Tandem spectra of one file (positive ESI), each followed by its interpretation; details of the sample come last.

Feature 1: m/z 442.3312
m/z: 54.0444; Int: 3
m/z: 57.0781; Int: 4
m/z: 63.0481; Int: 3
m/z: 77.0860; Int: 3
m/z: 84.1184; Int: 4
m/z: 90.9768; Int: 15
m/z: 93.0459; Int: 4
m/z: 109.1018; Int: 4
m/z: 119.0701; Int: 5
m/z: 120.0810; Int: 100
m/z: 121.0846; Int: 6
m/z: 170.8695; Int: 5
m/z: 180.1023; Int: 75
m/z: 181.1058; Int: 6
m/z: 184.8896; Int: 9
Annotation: Tentative formulas, best first: C28H44NO3+ (score 0.61, explains 47%). The first would be C28H43NO3 as [M+H]+. If C28H44NO3+: fragment formulas: 180.1023 C10H14NO2+, 120.0810 C8H10N+, 119.0701 C5H11O3+, 109.1018 C8H13+. Observed at 425 s.

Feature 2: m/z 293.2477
m/z: 67.0546; Int: 35 = C5H7+
m/z: 81.0701; Int: 46 = C6H9+
m/z: 90.9767; Int: 100
m/z: 93.0700; Int: 7 = C7H9+
m/z: 95.0856; Int: 39 = C7H11+ (C12H22O2 lost)
m/z: 107.0857; Int: 6 = C8H11+ (C11H22O2 lost)
m/z: 109.1014; Int: 32 = C8H13+ (C11H20O2 lost)
m/z: 121.1015; Int: 6 = C9H13+ (C10H20O2 lost)
m/z: 123.1171; Int: 16 = C9H15+ (C10H18O2 lost)
m/z: 133.1016; Int: 5 = C10H13+ (C9H20O2 lost)
m/z: 135.1171; Int: 5 = C10H15+ (C9H18O2 lost)
m/z: 137.1331; Int: 7 = C10H17+ (C9H16O2 lost)
m/z: 149.1327; Int: 4 = C11H17+ (C8H16O2 lost)
m/z: 158.9643; Int: 36
m/z: 184.8895; Int: 22
m/z: 226.9516; Int: 8
m/z: 261.2214; Int: 5 = C18H29O+ (CH4O lost)
m/z: 293.2480; Int: 7 = precursor
Annotation: The ion is C19H33O2+. Observed at 425 s.

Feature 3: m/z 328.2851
m/z: 57.0704; Int: 20 = C4H9+
m/z: 67.0547; Int: 21 = C5H7+
m/z: 69.0703; Int: 17 = C5H9+
m/z: 71.0859; Int: 26 = C5H11+
m/z: 81.0701; Int: 42 = C6H9+
m/z: 90.9766; Int: 17
m/z: 91.8895; Int: 16
m/z: 93.0701; Int: 19 = C7H9+
m/z: 95.0857; Int: 36 = C7H11+
m/z: 107.0857; Int: 21 = C8H11+
m/z: 109.1014; Int: 27 = C8H13+
m/z: 121.1014; Int: 43 = C9H13+
m/z: 123.1172; Int: 19 = C9H15+
m/z: 139.1125; Int: 20 = C9H15O+ (C10H23NO2 lost)
m/z: 261.2216; Int: 25 = C18H29O+ (CH9NO2 lost)
m/z: 279.2323; Int: 100 = C18H31O2+ (CH7NO lost)
m/z: 280.2351; Int: 43
m/z: 311.2587; Int: 27 = C19H35O3+ (NH3 lost)
Annotation: Tentatively the lipid FA 18:2;O methyl ester (C19H34O3, [M+NH4]+). Observed at 397 s.

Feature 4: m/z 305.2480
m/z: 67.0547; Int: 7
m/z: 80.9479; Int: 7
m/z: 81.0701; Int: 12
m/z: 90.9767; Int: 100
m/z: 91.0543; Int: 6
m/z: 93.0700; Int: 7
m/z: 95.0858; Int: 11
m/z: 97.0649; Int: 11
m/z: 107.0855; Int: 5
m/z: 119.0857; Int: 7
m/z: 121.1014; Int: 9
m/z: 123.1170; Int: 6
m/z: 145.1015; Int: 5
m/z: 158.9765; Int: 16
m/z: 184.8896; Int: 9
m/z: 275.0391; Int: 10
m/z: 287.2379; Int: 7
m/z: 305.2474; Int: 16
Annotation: The ion is C20H33O2+. Much of the strong signal is not assigned to this ion. Observed at 399 s.

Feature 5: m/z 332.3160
m/z: 57.0704; Int: 31 = C4H9+
m/z: 69.0702; Int: 35 = C5H9+
m/z: 71.0858; Int: 23 = C5H11+
m/z: 81.0701; Int: 27 = C6H9+
m/z: 83.0857; Int: 41 = C6H11+
m/z: 95.0856; Int: 41 = C7H11+
m/z: 97.0650; Int: 22 = C6H9O+
m/z: 97.1013; Int: 34 = C7H13+
m/z: 107.0857; Int: 23 = C8H11+
m/z: 109.1012; Int: 26 = C8H13+
m/z: 121.1015; Int: 42 = C9H13+
m/z: 135.1172; Int: 42 = C10H15+ (C9H27NO3 lost)
m/z: 149.1328; Int: 40 = C11H17+ (C8H25NO3 lost)
m/z: 247.2421; Int: 91 = C18H31+ (CH11NO3 lost)
m/z: 248.2453; Int: 24
m/z: 265.2528; Int: 95 = C18H33O+ (CH9NO2 lost)
m/z: 297.2791; Int: 100 = C19H37O2+ (H2O + NH3 lost)
m/z: 298.2826; Int: 24
Annotation: Tentatively methyl 11-hydroxyoctadecanoate, CCCCCCCC(O)CCCCCCCCCC(=O)OC or a related isomer (C19H38O3, [M+NH4]+). Observed at 404 s.
Chance of each structure for C19H38O3 [M+NH4]+: Methyl 12-hydroxyoctadecanoate, CCCCCCC(O)CCCCCCCCCCC(=O)OC 14% | methyl 10-hydroxyoctadecanoate, CCCCCCCCC(O)CCCCCCCCC(=O)OC 10% | methyl (9R)-9-hydroxyoctadecanoate, CCCCCCCCCC(O)CCCCCCCC(=O)OC 8% | methyl 11-hydroxyoctadecanoate, CCCCCCCC(O)CCCCCCCCCC(=O)OC 7% | methyl 13-hydroxyoctadecanoate, CCCCCC(O)CCCCCCCCCCCC(=O)OC 3% | other 58%

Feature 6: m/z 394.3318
m/z: 81.0701; Int: 4
m/z: 86.0966; Int: 28 = C5H12N+
m/z: 89.0598; Int: 6
m/z: 100.0759; Int: 100 = C5H10NO+
m/z: 101.0793; Int: 5
m/z: 115.0757; Int: 18 = C6H11O2+
m/z: 132.1024; Int: 40 = C6H14NO2+
m/z: 142.1228; Int: 4 = C8H16NO+
m/z: 195.1235; Int: 6
m/z: 394.3293; Int: 4 = precursor
Annotation: Likely the lipid FA 18:2 amide of leucine (C24H43NO3, [M+H]+). Observed at 397 s.

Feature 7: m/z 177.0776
m/z: 68.0498; Int: 10 = C4H6N+ (C4H3N3O lost)
m/z: 82.0527; Int: 17
m/z: 86.0237; Int: 8
m/z: 94.0527; Int: 22 = C5H6N2+•
m/z: 95.0604; Int: 28 = C5H7N2+ (C3H2N2O lost)
m/z: 96.0557; Int: 7
m/z: 97.0762; Int: 9
m/z: 110.0715; Int: 9 = C5H8N3+ (C3HNO lost)
m/z: 122.0715; Int: 12 = C6H8N3+ (C2HNO lost)
m/z: 134.0716; Int: 50 = C7H8N3+ (HNCO lost)
m/z: 135.0794; Int: 100 = C7H9N3+•
m/z: 136.0748; Int: 7
m/z: 136.0828; Int: 11
m/z: 136.0874; Int: 30
m/z: 137.0826; Int: 41
m/z: 153.0900; Int: 8
m/z: 161.0822; Int: 23
m/z: 175.0982; Int: 8
Annotation: Ion formula probably C8H9N4O+. Observed at 493 s.

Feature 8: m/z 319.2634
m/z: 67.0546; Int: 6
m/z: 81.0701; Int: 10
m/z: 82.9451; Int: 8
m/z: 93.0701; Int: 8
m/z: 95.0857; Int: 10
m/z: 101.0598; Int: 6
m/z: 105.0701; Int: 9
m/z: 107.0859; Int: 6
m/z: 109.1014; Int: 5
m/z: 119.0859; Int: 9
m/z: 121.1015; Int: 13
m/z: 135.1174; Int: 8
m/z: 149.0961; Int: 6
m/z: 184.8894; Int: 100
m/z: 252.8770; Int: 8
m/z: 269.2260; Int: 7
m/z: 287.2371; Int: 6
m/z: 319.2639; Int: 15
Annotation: The ion is C21H35O2+. Much of the strong signal is not assigned to this ion. Observed at 440 s.

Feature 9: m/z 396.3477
m/z: 86.0966; Int: 13 = C5H12N+
m/z: 100.0758; Int: 100 = C5H10NO+
m/z: 101.0792; Int: 6
m/z: 115.0756; Int: 23 = C6H11O2+
m/z: 132.1023; Int: 30 = C6H14NO2+
m/z: 142.1231; Int: 11 = C8H16NO+
m/z: 396.3459; Int: 6 = precursor
Annotation: Tentatively the lipid FA 18:1 amide of leucine (C24H45NO3, [M+H]+). Observed at 419 s.

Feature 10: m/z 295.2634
m/z: 55.0548; Int: 37 = C4H7+
m/z: 57.0704; Int: 38 = C4H9+
m/z: 67.0546; Int: 45 = C5H7+
m/z: 69.0703; Int: 89 = C5H9+
m/z: 81.0701; Int: 83 = C6H9+
m/z: 83.0857; Int: 87 = C6H11+
m/z: 90.9767; Int: 62
m/z: 95.0856; Int: 89 = C7H11+
m/z: 97.1013; Int: 86 = C7H13+ (C12H22O2 lost)
m/z: 109.1014; Int: 61 = C8H13+ (C11H22O2 lost)
m/z: 121.1015; Int: 42 = C9H13+ (C10H22O2 lost)
m/z: 123.1171; Int: 33 = C9H15+ (C10H20O2 lost)
m/z: 133.1016; Int: 40 = C10H13+ (C9H22O2 lost)
m/z: 135.1173; Int: 33 = C10H15+ (C9H20O2 lost)
m/z: 149.1328; Int: 38 = C11H17+ (C8H18O2 lost)
m/z: 161.1327; Int: 35 = C12H17+ (C7H18O2 lost)
m/z: 245.2266; Int: 100 = C18H29+ (CH6O2 lost)
m/z: 263.2372; Int: 85 = C18H31O+ (CH4O lost)
Annotation: Tentatively the lipid FA 18:1;O methyl ester (C19H36O3, [M+H-H2O]+). Observed at 443 s.

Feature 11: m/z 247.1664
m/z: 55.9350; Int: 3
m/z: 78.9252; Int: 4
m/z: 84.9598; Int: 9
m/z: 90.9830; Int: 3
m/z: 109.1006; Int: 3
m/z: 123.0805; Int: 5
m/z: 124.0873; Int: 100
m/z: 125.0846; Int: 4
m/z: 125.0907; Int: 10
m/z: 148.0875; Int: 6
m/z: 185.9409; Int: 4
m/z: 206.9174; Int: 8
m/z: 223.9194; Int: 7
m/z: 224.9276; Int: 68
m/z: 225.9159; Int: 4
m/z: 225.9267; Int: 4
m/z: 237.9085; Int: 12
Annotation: The ion at 124.0873 would be the monomer if this is a proton-bound dimer. Fragments with one fitting formula: 148.0875 C8H10N3+, 124.0873 C6H10N3+. Observed at 514 s.

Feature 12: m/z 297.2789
m/z: 57.0704; Int: 72 = C4H9+
m/z: 67.0546; Int: 36 = C5H7+
m/z: 69.0702; Int: 100 = C5H9+
m/z: 71.0859; Int: 54 = C5H11+
m/z: 81.0701; Int: 79 = C6H9+
m/z: 83.0857; Int: 93 = C6H11+
m/z: 93.0700; Int: 41 = C7H9+
m/z: 95.0856; Int: 83 = C7H11+
m/z: 97.0649; Int: 38 = C6H9O+
m/z: 97.1013; Int: 83 = C7H13+
m/z: 107.0857; Int: 49 = C8H11+ (C11H26O2 lost)
m/z: 109.1014; Int: 53 = C8H13+ (C11H24O2 lost)
m/z: 111.1170; Int: 37 = C8H15+ (C11H22O2 lost)
m/z: 121.1014; Int: 75 = C9H13+ (C10H24O2 lost)
m/z: 135.1172; Int: 88 = C10H15+ (C9H22O2 lost)
m/z: 149.1327; Int: 59 = C11H17+ (C8H20O2 lost)
m/z: 247.2422; Int: 92 = C18H31+ (CH6O2 lost)
m/z: 265.2527; Int: 60 = C18H33O+ (CH4O lost)
Annotation: Tentatively the lipid FA 18:1 methyl ester (C19H36O2, [M+H]+). Observed at 459 s.

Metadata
Organism: Homo sapiens
Acquired on: Q Exactive
Preparation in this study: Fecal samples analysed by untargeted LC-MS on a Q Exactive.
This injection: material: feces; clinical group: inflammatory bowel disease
Data set: IBD Stool Samples Metabolomics
